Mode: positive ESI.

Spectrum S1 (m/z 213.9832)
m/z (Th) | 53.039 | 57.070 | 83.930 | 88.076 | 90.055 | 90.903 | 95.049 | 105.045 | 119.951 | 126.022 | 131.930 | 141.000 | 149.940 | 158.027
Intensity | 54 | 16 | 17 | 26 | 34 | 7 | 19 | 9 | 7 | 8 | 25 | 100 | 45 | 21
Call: Unassigned. Retention time: 553 s.

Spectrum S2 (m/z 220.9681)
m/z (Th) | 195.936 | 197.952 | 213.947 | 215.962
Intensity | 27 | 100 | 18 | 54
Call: Reads as inorganic or metal-containing ion. Retention time: 553 s.

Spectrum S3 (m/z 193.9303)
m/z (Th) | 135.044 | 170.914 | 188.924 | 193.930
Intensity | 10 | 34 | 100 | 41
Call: Reads as inorganic or metal-containing ion. Retention time: 562 s.

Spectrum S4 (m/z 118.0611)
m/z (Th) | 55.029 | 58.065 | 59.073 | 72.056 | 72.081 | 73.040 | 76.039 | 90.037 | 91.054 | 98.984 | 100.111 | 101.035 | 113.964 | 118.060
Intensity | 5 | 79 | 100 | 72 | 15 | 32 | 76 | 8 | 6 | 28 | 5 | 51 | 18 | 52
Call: C3H8N3O2+; most likely C3H7N3O2 as [M+H]+. No structure assigned. Retention time: 572 s.

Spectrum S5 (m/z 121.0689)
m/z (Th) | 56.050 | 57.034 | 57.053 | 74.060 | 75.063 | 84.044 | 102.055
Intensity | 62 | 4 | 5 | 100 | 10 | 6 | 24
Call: C4H10NO3+; most likely C4H9NO3 as [M+H]+. No structure assigned. What was isolated is the M+1 isotope of that ion. Retention time: 591 s.

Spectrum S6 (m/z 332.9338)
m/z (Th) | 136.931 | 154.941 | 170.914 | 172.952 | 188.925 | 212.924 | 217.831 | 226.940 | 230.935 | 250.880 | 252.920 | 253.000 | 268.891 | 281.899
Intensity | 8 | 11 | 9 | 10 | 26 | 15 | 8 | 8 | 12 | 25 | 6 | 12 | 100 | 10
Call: Reads as inorganic or metal-containing ion. Retention time: 596 s.

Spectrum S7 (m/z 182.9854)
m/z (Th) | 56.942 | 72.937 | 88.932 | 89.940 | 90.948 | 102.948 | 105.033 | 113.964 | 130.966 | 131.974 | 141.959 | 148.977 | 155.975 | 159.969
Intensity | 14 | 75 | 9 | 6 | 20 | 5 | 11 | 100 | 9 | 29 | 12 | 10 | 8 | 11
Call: Reads as inorganic or metal-containing ion. Retention time: 613 s.

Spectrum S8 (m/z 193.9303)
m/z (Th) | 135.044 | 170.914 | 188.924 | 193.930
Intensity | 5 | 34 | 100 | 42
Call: Reads as inorganic or metal-containing ion. Retention time: 624 s.

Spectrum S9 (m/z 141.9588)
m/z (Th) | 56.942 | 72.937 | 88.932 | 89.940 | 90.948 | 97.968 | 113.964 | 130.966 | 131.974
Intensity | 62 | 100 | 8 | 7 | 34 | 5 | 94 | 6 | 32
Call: Reads as inorganic or metal-containing ion. Retention time: 636 s.

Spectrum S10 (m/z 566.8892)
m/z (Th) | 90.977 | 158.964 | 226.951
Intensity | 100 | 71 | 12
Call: Reads as inorganic or metal-containing ion. Retention time: 718 s.

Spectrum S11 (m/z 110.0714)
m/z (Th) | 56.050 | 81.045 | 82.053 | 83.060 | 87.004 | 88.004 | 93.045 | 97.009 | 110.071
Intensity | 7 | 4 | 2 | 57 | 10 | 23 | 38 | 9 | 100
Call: C5H8N3+; most likely C5H7N3 as [M+H]+. No structure assigned. Retention time: 1101 s.
Ranked candidates for C5H7N3 [M+H]+: 2-(1H-imidazol-5-yl)ethenamine, NC=Cc1cnc[nH]1 7%; 3,4-diaminopyridine, N=c1cc[nH]cc1N 4%; something else 89%
Peaks: m/z 110.071 C5H8N3+ (precursor); m/z 93.045 C5H5N2+ (NH3 lost); m/z 83.060 C4H7N2+ (HCN lost); m/z 81.045 C4H5N2+ (CH3N lost); m/z 56.050 C3H6N+ (C2H2N2 lost)

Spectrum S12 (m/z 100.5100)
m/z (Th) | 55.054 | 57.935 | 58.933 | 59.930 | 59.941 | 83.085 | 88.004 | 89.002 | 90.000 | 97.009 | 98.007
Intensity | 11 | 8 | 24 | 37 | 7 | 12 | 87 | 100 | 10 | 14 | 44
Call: Not annotated. Retention time: 1642 s.

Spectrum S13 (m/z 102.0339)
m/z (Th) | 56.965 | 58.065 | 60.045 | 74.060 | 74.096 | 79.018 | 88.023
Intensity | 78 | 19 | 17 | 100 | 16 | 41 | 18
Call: Unassigned. Retention time: 1753 s.

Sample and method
Sample origin: Mus musculus
Preparation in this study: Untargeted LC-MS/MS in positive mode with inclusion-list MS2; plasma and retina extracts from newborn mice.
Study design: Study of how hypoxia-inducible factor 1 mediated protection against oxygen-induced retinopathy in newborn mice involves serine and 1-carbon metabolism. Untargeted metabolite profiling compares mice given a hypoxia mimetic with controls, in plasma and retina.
Sample metadata: method: positive mode LC-MS/MS
Project: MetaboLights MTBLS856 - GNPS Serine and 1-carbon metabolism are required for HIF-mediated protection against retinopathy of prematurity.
